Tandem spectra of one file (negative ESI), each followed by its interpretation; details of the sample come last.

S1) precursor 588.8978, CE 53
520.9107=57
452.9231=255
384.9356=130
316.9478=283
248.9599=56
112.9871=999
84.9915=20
Reads as inorganic or metal-containing ion. tR 11.6 min.

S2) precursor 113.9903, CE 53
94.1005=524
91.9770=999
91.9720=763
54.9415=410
Reads as inorganic or metal-containing ion. tR 11.6 min.

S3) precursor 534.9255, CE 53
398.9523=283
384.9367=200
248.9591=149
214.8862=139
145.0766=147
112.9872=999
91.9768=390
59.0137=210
Reads as inorganic or metal-containing ion. tR 11.6 min.

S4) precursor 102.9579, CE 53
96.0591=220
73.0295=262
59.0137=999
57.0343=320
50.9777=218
No confident formula. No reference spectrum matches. The spectrum may be mixed. tR 11.6 min.

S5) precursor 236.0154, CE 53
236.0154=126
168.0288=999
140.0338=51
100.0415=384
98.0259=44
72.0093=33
Likely salt cluster ion: C6H8NO6Na2-. tR 11.7 min.

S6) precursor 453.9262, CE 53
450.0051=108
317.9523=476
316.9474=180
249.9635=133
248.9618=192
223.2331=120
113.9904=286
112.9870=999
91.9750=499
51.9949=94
Reads as inorganic or metal-containing ion. tR 11.7 min.

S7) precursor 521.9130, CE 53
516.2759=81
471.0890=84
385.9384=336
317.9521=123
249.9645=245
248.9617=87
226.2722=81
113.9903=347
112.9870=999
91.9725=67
Reads as inorganic or metal-containing ion. tR 11.7 min.

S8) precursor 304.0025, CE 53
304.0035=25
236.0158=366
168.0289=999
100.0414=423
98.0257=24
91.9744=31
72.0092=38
Likely salt cluster ion: C7H9NO8Na3-. tR 11.7 min.

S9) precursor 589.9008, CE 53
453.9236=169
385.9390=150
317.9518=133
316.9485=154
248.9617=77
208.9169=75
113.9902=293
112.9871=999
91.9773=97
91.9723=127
Reads as inorganic or metal-containing ion. tR 11.7 min.

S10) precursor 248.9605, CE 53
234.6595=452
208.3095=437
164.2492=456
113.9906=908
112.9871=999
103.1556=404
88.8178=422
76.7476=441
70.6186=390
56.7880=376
Reads as inorganic or metal-containing ion. A better scan would help confirm this. tR 11.7 min.

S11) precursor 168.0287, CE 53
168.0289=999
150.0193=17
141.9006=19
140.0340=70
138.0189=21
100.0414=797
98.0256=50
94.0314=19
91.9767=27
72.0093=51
No confident formula. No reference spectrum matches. tR 11.7 min.

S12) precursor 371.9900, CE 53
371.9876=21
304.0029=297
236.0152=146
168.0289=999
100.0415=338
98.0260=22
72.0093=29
Likely salt cluster ion: C8H10NO10Na4-. tR 11.7 min.

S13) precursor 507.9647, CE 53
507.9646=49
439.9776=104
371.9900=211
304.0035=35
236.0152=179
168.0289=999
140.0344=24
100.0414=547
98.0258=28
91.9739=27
Likely salt cluster ion: C10H12NO14Na6-. tR 11.7 min.

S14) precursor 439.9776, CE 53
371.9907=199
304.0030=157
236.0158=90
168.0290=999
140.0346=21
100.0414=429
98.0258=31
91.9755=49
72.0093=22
Likely salt cluster ion: C9H11NO12Na5-. tR 11.7 min.

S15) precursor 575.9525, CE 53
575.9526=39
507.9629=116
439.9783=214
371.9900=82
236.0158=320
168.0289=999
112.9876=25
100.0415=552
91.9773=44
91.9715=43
Likely salt cluster ion: C11H13NO16Na7-. tR 11.7 min.

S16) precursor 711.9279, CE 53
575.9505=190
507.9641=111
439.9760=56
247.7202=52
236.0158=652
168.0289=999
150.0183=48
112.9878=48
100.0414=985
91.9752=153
Likely salt cluster ion: C13H15NO20Na9-. tR 11.7 min.

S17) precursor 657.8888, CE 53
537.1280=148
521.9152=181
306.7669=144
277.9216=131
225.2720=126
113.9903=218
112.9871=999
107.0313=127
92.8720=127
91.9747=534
Reads as inorganic or metal-containing ion. tR 11.8 min.

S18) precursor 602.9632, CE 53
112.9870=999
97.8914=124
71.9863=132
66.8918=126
Reads as inorganic or metal-containing ion. tR 11.8 min.

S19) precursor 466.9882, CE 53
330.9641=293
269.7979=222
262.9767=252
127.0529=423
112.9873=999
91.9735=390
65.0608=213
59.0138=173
Reads as inorganic or metal-containing ion. tR 11.8 min.

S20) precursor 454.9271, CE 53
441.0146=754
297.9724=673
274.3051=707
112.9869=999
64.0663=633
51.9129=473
Reads as inorganic or metal-containing ion. A better scan would help confirm this. tR 11.9 min.

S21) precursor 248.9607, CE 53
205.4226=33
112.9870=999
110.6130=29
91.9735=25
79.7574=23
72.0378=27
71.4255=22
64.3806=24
Reads as inorganic or metal-containing ion. A better scan would help confirm this. tR 11.9 min.

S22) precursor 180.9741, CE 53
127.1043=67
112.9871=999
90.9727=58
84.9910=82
Reads as inorganic or metal-containing ion. tR 11.9 min.

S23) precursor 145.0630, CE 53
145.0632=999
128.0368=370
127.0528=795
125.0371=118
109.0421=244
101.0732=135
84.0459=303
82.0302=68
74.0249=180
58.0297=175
Precursor loses NH3 to 128.0368, H2O to 127.0528, 2 H2O to 109.0421, CO2 to 101.0732. Fragments: 101.0732 C4H9N2O-, 84.0459 C4H6NO-, 74.0249 C2H4NO2-, 58.0297 C2H4NO-. C5H9N2O3-; most likely C5H10N2O3 as [M-H]-. No structure assigned. tR 11.9 min.

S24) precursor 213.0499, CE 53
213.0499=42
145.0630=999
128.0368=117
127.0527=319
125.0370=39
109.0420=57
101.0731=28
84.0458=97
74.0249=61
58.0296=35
No confident formula. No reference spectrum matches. tR 11.9 min.

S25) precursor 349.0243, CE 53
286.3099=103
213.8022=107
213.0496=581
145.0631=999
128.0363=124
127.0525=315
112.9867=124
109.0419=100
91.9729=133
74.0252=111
No confident formula. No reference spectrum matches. tR 11.9 min.

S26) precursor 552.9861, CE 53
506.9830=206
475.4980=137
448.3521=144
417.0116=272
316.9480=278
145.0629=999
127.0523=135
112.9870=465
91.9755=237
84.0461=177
Precursor loses CH2O2 to 506.9830. No confident formula. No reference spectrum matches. tR 11.9 min.

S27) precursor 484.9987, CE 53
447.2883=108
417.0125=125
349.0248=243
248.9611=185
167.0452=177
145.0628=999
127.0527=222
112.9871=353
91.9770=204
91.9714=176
No confident formula. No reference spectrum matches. tR 11.9 min.

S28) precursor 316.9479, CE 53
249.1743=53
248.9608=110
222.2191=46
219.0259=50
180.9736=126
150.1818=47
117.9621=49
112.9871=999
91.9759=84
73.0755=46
Likely salt cluster ion: C5HO6F6Na2-. tR 11.9 min.

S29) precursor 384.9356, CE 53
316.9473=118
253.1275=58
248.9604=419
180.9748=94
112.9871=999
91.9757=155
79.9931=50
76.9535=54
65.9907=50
Likely salt cluster ion: C6O6F9Na2-. tR 11.9 min.

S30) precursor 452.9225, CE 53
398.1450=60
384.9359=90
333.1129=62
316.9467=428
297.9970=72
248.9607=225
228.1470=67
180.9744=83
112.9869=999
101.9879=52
Reads as inorganic or metal-containing ion. tR 12.0 min.

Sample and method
Species: Rattus norvegicus
Instrument: Thermo Q Exactive Orbitrap
Material: serum
Dose: 15 mg/kg/day
Treatment: fluoxetine
Time: 3 weeks treatment
Health: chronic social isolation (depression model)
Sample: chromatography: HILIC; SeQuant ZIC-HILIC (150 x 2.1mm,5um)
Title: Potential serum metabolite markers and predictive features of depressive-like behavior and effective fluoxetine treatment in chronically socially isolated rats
